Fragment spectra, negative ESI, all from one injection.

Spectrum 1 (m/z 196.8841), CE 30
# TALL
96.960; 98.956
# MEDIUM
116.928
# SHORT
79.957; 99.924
Likely inorganic or metal-containing ion. (p = 0.80) The spectrum may be mixed. Elutes at 6.8 min.

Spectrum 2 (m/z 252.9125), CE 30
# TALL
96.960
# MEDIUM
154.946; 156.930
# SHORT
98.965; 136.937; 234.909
Likely inorganic or metal-containing ion. (p = 0.80). Elutes at 6.8 min.

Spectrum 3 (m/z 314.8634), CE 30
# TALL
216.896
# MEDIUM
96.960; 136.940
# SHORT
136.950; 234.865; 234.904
Likely inorganic or metal-containing ion. (p = 0.80). Elutes at 6.8 min.

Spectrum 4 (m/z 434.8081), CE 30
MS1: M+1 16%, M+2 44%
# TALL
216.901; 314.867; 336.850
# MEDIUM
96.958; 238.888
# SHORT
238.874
Likely inorganic or metal-containing ion. (p = 0.80). Elutes at 6.8 min.

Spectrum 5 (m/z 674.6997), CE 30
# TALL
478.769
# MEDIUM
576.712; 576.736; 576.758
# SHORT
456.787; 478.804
Likely inorganic or metal-containing ion. (p = 0.80). Elutes at 6.8 min.

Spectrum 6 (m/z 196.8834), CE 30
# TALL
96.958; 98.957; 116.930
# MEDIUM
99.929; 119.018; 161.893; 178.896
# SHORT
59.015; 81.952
Likely inorganic or metal-containing ion. (p = 0.80) The spectrum may be mixed. Elutes at 6.9 min.

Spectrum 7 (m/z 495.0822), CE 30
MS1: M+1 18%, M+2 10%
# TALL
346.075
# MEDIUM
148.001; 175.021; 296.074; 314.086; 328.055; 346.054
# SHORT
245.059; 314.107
C16H23N4O10S2-; most likely C16H24N4O10S2 as [M-H]-. No structure assigned. This scan alone may not settle the call. (p = 0.78). Elutes at 6.9 min.
Candidates for C16H24N4O10S2 [M-H]-, with the chance of each: CC(=O)NC(CCC(=O)NC(CSSCC(NC=O)C(=O)O)C(=O)NCC(=O)O)C(=O)O (in silico) (0.12) | something else (0.88)

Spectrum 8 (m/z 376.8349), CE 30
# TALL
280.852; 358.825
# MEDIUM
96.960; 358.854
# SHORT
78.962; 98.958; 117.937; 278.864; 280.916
Likely inorganic or metal-containing ion. (p = 0.80). Elutes at 6.9 min.

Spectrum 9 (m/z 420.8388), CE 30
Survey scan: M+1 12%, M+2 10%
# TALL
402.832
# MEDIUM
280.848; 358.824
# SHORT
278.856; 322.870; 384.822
Likely inorganic or metal-containing ion. (p = 0.80). Elutes at 6.9 min.

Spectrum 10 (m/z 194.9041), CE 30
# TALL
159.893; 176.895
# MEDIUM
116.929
Likely inorganic or metal-containing ion. (p = 0.80). Elutes at 6.9 min.

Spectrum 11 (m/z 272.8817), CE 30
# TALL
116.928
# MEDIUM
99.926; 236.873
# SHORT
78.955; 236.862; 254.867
Likely inorganic or metal-containing ion. This scan alone may not settle the call. (p = 0.78). Elutes at 6.9 min.

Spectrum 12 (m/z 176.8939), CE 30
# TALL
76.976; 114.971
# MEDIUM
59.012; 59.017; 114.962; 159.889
Likely inorganic or metal-containing ion. This scan alone may not settle the call. (p = 0.78) The spectrum may be mixed. Elutes at 7.0 min.

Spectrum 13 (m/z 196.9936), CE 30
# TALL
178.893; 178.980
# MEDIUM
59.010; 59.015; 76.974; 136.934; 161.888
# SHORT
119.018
Likely inorganic or metal-containing ion. (p = 0.80) The spectrum may be mixed. Elutes at 7.0 min.

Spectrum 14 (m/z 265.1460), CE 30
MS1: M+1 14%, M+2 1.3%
# TALL
96.960 [HO4S- (C12H24 lost)]
# MEDIUM
265.145 [C12H25O4S- (precursor)]
# SHORT
100.973; 180.941
Tentative composition C12H25O4S-. (p = 0.60). Elutes at 7.0 min.
Candidates for C12H26O4S [M-H]-, with the chance of each: Dodecyl sulfate, CCCCCCCCCCCCOS(=O)(=O)O (0.30) | something else (0.70)

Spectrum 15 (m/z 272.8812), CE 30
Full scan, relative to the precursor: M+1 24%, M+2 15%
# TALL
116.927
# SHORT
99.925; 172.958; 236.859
Likely inorganic or metal-containing ion. This scan alone may not settle the call. (p = 0.78). Elutes at 7.0 min.

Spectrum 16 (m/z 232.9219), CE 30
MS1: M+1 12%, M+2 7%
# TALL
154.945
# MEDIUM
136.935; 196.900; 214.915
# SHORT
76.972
Likely inorganic or metal-containing ion. (p = 0.80). Elutes at 7.1 min.

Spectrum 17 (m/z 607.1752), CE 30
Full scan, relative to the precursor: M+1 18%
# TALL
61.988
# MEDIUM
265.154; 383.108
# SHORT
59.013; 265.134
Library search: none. Ranked ion formulas (unconfirmed): C27H31N2O14- (score 0.23, explains 100%). By mass alone: 59.013 C2H3O2-. Elutes at 7.1 min.

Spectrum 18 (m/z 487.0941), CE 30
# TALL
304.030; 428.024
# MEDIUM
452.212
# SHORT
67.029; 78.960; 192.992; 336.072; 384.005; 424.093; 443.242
Tentatively Citicoline, C[N+](C)(C)CCOP(=O)(O)OP(=O)([O-])OCC1OC(n2ccc(N)nc2=O)C(O)C1O or a related isomer (C14H26N4O11P2, [M-H]-). Elutes at 7.1 min.

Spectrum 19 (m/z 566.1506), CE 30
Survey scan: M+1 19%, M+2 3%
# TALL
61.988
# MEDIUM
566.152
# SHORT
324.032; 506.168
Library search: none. Ranked ion formulas (unconfirmed): C25H28NO14- (score 0.66, explains 100%). Elutes at 7.1 min.

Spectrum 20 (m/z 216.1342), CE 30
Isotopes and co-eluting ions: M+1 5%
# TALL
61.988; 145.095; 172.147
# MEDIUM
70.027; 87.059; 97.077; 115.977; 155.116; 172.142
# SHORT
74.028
Tentative composition C9H18N3O3-. This scan alone may not settle the call. Some main peaks are unassigned, so the spectrum may be mixed. Elutes at 7.2 min.

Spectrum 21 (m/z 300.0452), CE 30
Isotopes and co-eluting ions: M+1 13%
# TALL
78.959 [O3P-]
# SHORT
96.969 [H2O4P-]
Tentative composition C8H15NO9P-. (p = 0.54). Elutes at 7.2 min.
Candidates for C8H16NO9P [M-H]-, with the chance of each: N-Acetyl-glucosamine 1-phosphate, CC(=O)NC1C(OP(=O)(O)O)OC(CO)C(O)C1O (0.15) | something else (0.85)

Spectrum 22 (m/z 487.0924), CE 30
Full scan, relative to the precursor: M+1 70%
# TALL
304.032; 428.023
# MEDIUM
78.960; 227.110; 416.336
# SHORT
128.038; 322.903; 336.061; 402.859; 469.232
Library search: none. No confident formula. Neutral losses: C3H9N to 428.023. Elutes at 7.2 min.

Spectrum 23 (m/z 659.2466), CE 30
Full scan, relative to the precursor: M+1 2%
# TALL
641.239 [C26H37N6O13- (H2O lost)]; 659.253 [C26H39N6O14- (precursor)]
# MEDIUM
623.234 [C26H35N6O12- (2 H2O lost)]
# SHORT
356.136; 356.155; 484.206; 566.315; 582.206 [C24H32N5O12- (C2H7NO2 lost)]; 623.203; 641.286
C26H39N6O14-; most likely C26H40N6O14 as [M-H]-. No structure assigned. (p = 0.77). Elutes at 7.3 min.

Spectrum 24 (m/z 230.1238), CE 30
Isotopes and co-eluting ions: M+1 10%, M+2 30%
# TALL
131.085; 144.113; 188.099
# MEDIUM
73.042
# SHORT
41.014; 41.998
C8H16N5O3-; most likely C8H17N5O3 as [M-H]-. No structure assigned. Some main peaks are unassigned, so the spectrum may be mixed. Elutes at 7.3 min.

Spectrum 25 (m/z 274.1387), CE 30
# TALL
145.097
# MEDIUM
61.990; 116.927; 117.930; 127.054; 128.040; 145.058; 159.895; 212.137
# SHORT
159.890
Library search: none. No confident formula. Neutral losses: C5H7NO3 to 145.097. Elutes at 7.4 min.

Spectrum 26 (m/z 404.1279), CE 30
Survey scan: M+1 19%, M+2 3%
# TALL
128.034 [C5H6NO3-]; 146.045 [C5H8NO4-]; 222.938; 303.935; 328.871
# MEDIUM
61.987; 225.024 [C6H9O9- (C9H13N3O lost)]; 227.003 [C5H7O10- (C10H15N3 lost)]; 227.259; 239.063
Composition C15H22N3O10-; not identified further. Likely class: Carboxylic acids and derivatives. This scan alone may not settle the call. (p = 0.97). Elutes at 7.8 min.

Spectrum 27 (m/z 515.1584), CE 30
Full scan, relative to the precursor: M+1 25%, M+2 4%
# TALL
128.035 [C5H6NO3-]; 239.066; 515.161 [C20H27N4O12- (precursor)]
# MEDIUM
497.150 [C20H25N4O11- (H2O lost)]
# SHORT
257.074; 306.109; 350.097; 368.111; 386.119; 479.137
C20H27N4O12-; most likely C20H28N4O12 as [M-H]-. No structure assigned. (p = 0.85). Elutes at 7.8 min.
Candidates for C20H28N4O12 [M-H]-, with the chance of each: O=C(O)CCC(NC(=O)C(CCC(=O)O)NC(=O)C(CCC(=O)O)NC(=O)C1CCC(=O)N1)C(=O)O (in silico) (0.13) | O=C(O)CCC1NC(=O)C(CCC(=O)O)NC(=O)C(CCC(=O)O)NC(=O)C(CCC(=O)O)NC1=O (in silico) (0.07) | something else (0.80)

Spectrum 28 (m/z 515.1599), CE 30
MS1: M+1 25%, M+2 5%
# TALL
128.035 [C5H6NO3-]; 239.066 [C10H11N2O5-]; 515.163 [C20H27N4O12- (precursor)]
# MEDIUM
497.150 [C20H25N4O11- (H2O lost)]
# SHORT
257.078; 350.098; 368.110 [C15H18N3O8- (C5H9NO4 lost)]; 386.117; 479.134
C20H27N4O12-; most likely C20H28N4O12 as [M-H]-. No structure assigned. (p = 0.85). Elutes at 7.9 min.
Candidates for C20H28N4O12 [M-H]-, with the chance of each: O=C(O)CCC(NC(=O)C(CCC(=O)O)NC(=O)C(CCC(=O)O)NC(=O)C1CCC(=O)N1)C(=O)O (in silico) (0.13) | O=C(O)CCC1NC(=O)C(CCC(=O)O)NC(=O)C(CCC(=O)O)NC(=O)C(CCC(=O)O)NC1=O (in silico) (0.07) | something else (0.80)

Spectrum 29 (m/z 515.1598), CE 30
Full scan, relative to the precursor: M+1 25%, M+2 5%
# TALL
128.034 [C5H6NO3-]; 239.066; 515.161 [C20H27N4O12- (precursor)]
# MEDIUM
497.148 [C20H25N4O11- (H2O lost)]
# SHORT
257.073; 350.100; 368.108 [C15H18N3O8- (C5H9NO4 lost)]; 479.140
C20H27N4O12-; most likely C20H28N4O12 as [M-H]-. No structure assigned. (p = 0.85). Elutes at 7.9 min.
Candidates for C20H28N4O12 [M-H]-, with the chance of each: O=C(O)CCC(NC(=O)C(CCC(=O)O)NC(=O)C(CCC(=O)O)NC(=O)C1CCC(=O)N1)C(=O)O (in silico) (0.13) | O=C(O)CCC1NC(=O)C(CCC(=O)O)NC(=O)C(CCC(=O)O)NC(=O)C(CCC(=O)O)NC1=O (in silico) (0.07) | something else (0.80)

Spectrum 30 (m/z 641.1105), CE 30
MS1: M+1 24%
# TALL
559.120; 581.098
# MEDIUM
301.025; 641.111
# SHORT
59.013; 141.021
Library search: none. Ranked ion formulas (unconfirmed): C27H29O16S- (score 0.17, explains 100%). Elutes at 7.9 min.

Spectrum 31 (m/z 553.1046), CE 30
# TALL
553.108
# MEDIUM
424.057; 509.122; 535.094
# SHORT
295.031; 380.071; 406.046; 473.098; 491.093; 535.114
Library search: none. No confident formula. Neutral losses: H2O to 535.094. Elutes at 7.9 min.

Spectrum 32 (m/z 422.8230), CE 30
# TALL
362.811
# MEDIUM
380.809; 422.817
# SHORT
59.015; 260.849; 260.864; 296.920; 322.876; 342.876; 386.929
Likely inorganic or metal-containing ion. (p = 0.80). Elutes at 8.0 min.

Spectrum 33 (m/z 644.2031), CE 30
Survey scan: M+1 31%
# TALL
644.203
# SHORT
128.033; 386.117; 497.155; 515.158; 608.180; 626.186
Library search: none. No confident formula. Neutral losses: 2 H2O to 608.180, C5H7NO3 to 515.158. Elutes at 8.1 min.

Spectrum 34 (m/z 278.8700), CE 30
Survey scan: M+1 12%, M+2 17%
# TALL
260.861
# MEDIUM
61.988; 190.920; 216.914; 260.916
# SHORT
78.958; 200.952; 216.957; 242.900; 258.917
Likely inorganic or metal-containing ion. (p = 0.80). Elutes at 8.4 min.

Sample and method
MS platform: ABI Sciex 6600 TripleTOF
Method: HILIC, negative mode
Run type: pooled QC
Run details: chromatography: HILIC; ACQUITY UPLC BEH Amide (100 x 2.1mm,1.7um); material: Holobiont; sample source: holobiont
Data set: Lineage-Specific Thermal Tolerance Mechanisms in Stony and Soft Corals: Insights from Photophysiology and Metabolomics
